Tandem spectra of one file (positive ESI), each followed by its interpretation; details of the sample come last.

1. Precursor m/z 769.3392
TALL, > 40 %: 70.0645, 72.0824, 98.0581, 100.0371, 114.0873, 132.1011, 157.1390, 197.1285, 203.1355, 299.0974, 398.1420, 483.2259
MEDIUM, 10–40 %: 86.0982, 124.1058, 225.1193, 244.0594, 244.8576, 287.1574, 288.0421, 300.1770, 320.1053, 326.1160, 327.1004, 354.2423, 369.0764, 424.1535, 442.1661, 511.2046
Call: Low-mass fragments fit 86.0982 C5H12N+, 72.0824 C4H10N+, 70.0645 C4H8N+. Often a marker: 86.0982 (leucine or isoleucine immonium), 70.0645 (proline immonium); isomers are possible. tR 1438 s.

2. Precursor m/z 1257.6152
TALL, > 40 %: 459.1292
MEDIUM, 10–40 %: 70.0622, 100.0400 [C4H6NO2+], 185.1293 [C9H17N2O2+], 203.1360, 300.1922, 376.0848, 431.1325, 460.0991, 530.1993, 859.3539
SHORT, ≤ 10 %: 86.0933, 113.0611 [C6H9O2+], 114.0920 [C6H12NO+], 124.1090, 154.0797, 189.1157, 302.1699, 346.1191, 394.0995, 405.1182, 449.1517, 469.1980, 473.1547, 521.3099, 597.2284, 819.4156, 944.4124
Call: Likely formula C61H84N12O17 ([M+H]+, ion C61H85N12O17+). Likely class: Peptidomimetics. Estimated probability 0.85. tR 1532 s.
Possible structures for C61H84N12O17 [M+H]+ (probability): Cc1c2oc3c(C)ccc(C(=O)NC4C(=O)NC(C(C)O)C(=O)N5CCCC5C(=O)N(C)CC(=O)N(C)C(C(C)C)C(=O)OC4C)c3nc-2c(C(=O)NC2C(=O)NC(C(C)C)C(=O)N3CCCC3C(=O)N(C)CC(=O)N(C)C(C(C)C)C(=O)OC2C)c(N)c1=O (19%); Cc1c2oc3c(C)ccc(C(=O)NC4C(=O)NC(C(C)C)C(=O)N5C(C)CC(O)C5C(=O)N(C)CC(=O)N(C)C(C(C)C)C(=O)OC4C)c3nc-2c(C(=O)NC2C(=O)NC(C(C)C)C(=O)N3CCCC3C(=O)N(C)CC(=O)N(C)C(C)C(=O)OC2C)c(N)c1=O (14%); none of these (67%)

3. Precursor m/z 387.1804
TALL, > 40 %: 105.0689 [C8H9+]
MEDIUM, 10–40 %: 85.0299 [C4H5O2+], 121.0583
SHORT, ≤ 10 %: 129.0632
Call: Ion formula probably C22H27O6+. Estimated probability 0.89. tR 1445 s.
Possible structures for C22H26O6 [M+H]+ (probability): Cc1ccc(Cc2cc3c(cc2C)COC32OC(CO)C(O)C(O)C2O)cc1 (30%); none of these (70%)

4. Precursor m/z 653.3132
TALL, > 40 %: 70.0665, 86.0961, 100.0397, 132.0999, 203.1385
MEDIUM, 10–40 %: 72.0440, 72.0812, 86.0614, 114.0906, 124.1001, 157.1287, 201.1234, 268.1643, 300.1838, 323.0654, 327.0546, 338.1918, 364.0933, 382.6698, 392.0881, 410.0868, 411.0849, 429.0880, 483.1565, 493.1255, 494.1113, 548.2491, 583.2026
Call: Low-mass fragments fit 100.0397 C4H6NO2+, 86.0961 C5H12N+, 86.0614 C4H8NO+, 72.0812 C4H10N+, 72.0440 C3H6NO+, 70.0665 C4H8N+. Often a marker: 86.0961 (leucine or isoleucine immonium), 70.0665 (proline immonium); isomers are possible. tR 1472 s.

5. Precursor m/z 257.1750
TALL, > 40 %: 81.0694 [C6H9+ loss of C8H16O4], 123.1171 [C9H15+ loss of C5H10O4]
MEDIUM, 10–40 %: 55.0522 [C4H7+], 57.0685 [C4H9+], 67.0529 [C5H7+ loss of C9H18O4], 79.0545 [C6H7+ loss of C8H18O4]
SHORT, ≤ 10 %: 69.0721, 71.0859 [C5H11+ loss of C9H14O4], 81.9399, 95.0862 [C7H11+ loss of C7H14O4], 133.1013, 143.0608, 195.1710, 221.1525
Call: Likely formula C14H24O4 ([M+H]+, ion C14H25O4+). Estimated probability 0.88. tR 1516 s.

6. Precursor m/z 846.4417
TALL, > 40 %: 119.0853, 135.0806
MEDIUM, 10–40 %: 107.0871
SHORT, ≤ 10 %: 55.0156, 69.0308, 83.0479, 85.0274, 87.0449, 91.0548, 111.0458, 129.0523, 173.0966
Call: Low-mass fragments fit 107.0871 C8H11+, 87.0449 C4H7O2+. tR 1529 s.

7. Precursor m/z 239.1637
TALL, > 40 %: 55.0558 [C4H7+ loss of C10H16O3], 79.0540 [C6H7+ loss of C8H16O3], 83.0500 [C5H7O+ loss of C9H16O2], 83.0850 [C6H11+ loss of C8H12O3], 93.0677
MEDIUM, 10–40 %: 69.1005, 97.0642 [C6H9O+ loss of C8H14O2], 99.0505, 127.0405 [C6H7O3+ loss of C8H16], 141.0469, 141.1277 [C9H17O+ loss of C5H6O2], 171.0909, 221.1446
SHORT, ≤ 10 %: 68.9567, 95.0837 [C7H11+ loss of C7H12O3], 157.1042, 185.1286
Call: Ion formula probably C14H23O3+. Estimated probability 0.81. tR 1474 s.
Possible structures for C14H22O3 [M+H]+ (probability): CCCCCCCCC1OCC2=C1C(=O)OC2 (17%); VLP R, COc1cc(CCCCC(C)C)oc(=O)c1C (6%); CC1(C(=O)OC2CCCCC2)CCC2OC2C1 (4%); none of these (73%)

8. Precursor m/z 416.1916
TALL, > 40 %: 119.0851
MEDIUM, 10–40 %: 107.0857, 120.0901, 135.0823
SHORT, ≤ 10 %: 69.0341, 81.0341, 83.0482, 91.0560, 108.0876, 111.0432, 136.0811
Call: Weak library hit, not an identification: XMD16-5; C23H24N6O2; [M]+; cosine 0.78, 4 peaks. tR 1533 s.

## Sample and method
Organism: Nocardia sp.
Acquired on: 6530A Q-TOF LC/MS
Preparation in this study: Bacterial extracts at 300 ng/uL, 2 uL injection, reverse phase C18 LC, positive electrospray ionization on an Agilent 6530A Q-TOF.
Run details: strain: CC216A; latitude and longitude as deposited: 26.59 N, 102.03 W
Study: Mexican Actinobacterial Isolates
